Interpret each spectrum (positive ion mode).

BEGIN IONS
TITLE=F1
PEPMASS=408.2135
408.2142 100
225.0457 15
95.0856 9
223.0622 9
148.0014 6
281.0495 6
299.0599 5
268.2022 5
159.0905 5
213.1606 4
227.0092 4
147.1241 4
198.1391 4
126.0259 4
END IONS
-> By mass alone: 159.0905 C10H11N2+, 147.1241 C5H15N4O+, 95.0856 C7H11+. No confident formula. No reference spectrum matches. Retention 387 s.

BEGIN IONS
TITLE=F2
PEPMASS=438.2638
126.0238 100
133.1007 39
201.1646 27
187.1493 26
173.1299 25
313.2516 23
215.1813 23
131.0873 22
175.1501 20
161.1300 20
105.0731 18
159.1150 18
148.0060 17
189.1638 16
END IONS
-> By mass alone: 133.1007 C10H13+. No confident formula. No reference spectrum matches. Retention 388 s.

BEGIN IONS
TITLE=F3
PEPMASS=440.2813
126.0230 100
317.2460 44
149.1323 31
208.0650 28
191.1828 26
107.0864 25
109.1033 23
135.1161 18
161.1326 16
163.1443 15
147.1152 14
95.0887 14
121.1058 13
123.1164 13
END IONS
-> Composition C24H42NO4S+; not identified further. Retention 404 s.

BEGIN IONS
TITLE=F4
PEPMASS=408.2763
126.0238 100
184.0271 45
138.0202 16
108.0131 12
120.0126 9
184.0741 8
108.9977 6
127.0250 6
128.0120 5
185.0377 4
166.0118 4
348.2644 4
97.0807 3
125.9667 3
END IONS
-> Tentative composition C20H42NO5S+. Much of the strong signal is not assigned to this ion. Retention 432 s.

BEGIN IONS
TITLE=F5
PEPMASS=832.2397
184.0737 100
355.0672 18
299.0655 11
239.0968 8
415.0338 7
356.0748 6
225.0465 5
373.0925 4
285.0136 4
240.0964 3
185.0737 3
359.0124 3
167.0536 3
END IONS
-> Reads as siloxane background ion. Retention 441 s.

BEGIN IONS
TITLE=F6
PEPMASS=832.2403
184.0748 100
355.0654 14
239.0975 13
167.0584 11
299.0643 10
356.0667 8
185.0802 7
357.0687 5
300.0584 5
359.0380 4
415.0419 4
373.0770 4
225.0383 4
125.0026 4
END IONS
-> Reads as siloxane background ion. A better scan would help confirm this. Retention 472 s.

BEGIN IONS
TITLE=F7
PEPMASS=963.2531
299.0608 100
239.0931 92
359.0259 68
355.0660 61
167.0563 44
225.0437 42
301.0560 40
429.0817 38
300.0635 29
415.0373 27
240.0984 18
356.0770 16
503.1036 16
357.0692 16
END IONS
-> Reads as siloxane background ion. Retention 488 s.

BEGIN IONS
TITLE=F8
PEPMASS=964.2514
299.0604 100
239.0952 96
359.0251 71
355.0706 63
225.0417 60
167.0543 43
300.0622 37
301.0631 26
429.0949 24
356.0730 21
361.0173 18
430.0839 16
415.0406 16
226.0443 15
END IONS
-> Reads as siloxane background ion. Retention 500 s.

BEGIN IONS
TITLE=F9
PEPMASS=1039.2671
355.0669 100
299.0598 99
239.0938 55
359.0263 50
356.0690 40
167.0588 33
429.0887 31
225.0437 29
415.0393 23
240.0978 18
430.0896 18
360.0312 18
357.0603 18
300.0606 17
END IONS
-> Reads as siloxane background ion. Retention 505 s.

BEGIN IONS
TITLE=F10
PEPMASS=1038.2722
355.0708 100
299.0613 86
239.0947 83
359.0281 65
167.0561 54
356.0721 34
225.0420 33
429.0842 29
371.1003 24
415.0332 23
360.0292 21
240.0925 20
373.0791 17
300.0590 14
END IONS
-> Reads as siloxane background ion. Retention 519 s.

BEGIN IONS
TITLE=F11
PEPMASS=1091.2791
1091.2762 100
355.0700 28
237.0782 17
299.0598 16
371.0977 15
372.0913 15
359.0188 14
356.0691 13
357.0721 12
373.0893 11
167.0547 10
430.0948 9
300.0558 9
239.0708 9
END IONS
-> Reads as siloxane background ion. A better scan would help confirm this. Retention 527 s.

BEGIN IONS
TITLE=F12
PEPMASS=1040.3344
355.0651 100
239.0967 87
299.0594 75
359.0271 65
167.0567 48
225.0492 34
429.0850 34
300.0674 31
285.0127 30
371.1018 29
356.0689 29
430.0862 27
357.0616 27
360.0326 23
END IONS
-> Reads as siloxane background ion. Retention 530 s.

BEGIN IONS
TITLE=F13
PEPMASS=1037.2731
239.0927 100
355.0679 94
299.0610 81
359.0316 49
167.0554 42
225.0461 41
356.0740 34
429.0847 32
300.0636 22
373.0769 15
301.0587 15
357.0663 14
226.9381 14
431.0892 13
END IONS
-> Reads as siloxane background ion. A better scan would help confirm this. Retention 533 s.

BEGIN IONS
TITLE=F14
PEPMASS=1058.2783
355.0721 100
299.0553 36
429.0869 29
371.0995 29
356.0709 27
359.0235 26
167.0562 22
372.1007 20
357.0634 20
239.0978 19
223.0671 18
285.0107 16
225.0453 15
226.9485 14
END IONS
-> Reads as siloxane background ion. Retention 544 s.

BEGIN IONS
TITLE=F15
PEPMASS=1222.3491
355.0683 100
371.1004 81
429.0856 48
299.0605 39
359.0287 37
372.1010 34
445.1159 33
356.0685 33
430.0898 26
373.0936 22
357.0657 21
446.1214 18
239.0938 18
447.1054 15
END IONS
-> Reads as siloxane background ion. Retention 570 s.

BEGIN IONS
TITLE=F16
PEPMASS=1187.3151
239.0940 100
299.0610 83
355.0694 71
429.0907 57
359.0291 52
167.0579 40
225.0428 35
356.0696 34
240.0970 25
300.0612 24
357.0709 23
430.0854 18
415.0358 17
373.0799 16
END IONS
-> Reads as siloxane background ion. Retention 579 s.

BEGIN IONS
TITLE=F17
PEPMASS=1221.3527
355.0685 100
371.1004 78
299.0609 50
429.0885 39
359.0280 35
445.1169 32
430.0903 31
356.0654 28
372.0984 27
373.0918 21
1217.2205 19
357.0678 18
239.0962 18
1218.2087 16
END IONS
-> Reads as siloxane background ion. Retention 592 s.

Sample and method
Source given for the study: animalia
Acquired on: maXis
Preparation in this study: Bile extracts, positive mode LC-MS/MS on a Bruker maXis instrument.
Material: bile
Method: positive mode LC-MS/MS, maXis
Data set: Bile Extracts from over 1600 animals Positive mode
Tags: Bile Acids, Animals, Bile Salts
